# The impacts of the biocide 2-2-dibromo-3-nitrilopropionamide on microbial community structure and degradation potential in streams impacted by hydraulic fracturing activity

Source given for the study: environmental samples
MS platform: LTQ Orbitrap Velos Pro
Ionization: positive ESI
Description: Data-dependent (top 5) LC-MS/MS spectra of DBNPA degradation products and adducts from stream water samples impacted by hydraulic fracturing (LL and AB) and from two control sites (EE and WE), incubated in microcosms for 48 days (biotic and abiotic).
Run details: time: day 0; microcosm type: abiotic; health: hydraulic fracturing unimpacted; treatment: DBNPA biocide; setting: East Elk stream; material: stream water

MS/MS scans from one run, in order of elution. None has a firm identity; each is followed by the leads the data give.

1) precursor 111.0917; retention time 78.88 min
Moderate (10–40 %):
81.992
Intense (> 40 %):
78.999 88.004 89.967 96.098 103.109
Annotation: Tentative composition C6H11N2+. Much of the strong signal is not assigned to this ion.

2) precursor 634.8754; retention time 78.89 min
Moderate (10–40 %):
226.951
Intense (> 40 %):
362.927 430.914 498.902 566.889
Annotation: Likely inorganic or metal-containing ion.

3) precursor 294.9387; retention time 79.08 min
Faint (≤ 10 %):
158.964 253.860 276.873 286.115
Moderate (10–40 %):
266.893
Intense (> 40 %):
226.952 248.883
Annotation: Likely inorganic or metal-containing ion.

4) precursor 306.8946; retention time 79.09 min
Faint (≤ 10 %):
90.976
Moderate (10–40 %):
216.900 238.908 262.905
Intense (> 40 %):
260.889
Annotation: Likely inorganic or metal-containing ion.

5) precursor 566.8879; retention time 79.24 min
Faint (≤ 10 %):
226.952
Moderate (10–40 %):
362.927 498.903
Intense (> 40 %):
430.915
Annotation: Likely inorganic or metal-containing ion.

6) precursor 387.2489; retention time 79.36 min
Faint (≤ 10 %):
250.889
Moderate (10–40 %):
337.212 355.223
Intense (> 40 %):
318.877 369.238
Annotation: Ion C19H35N2O6+, likely [M+H]+ of C19H34N2O6; structure open.
Possible structures for C19H34N2O6 [M+H]+ (probability): 14% COC(=O)CCCCC(=O)NCCCCCCNC(=O)CCCCC(=O)O (in silico); 86% other
Fragment ions: 369.238: C19H33N2O5+ (loss of H2O); 355.223: C18H31N2O5+ (loss of CH4O); 337.212: C18H29N2O4+ (loss of CH6O2)

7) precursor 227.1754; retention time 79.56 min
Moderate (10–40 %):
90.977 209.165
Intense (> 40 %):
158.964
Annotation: The ion is C12H23N2O2+. This scan alone may not settle the call. Much of the strong signal is not assigned to this ion.

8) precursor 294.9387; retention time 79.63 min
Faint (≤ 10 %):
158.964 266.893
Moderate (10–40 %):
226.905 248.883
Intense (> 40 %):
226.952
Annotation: Likely inorganic or metal-containing ion.
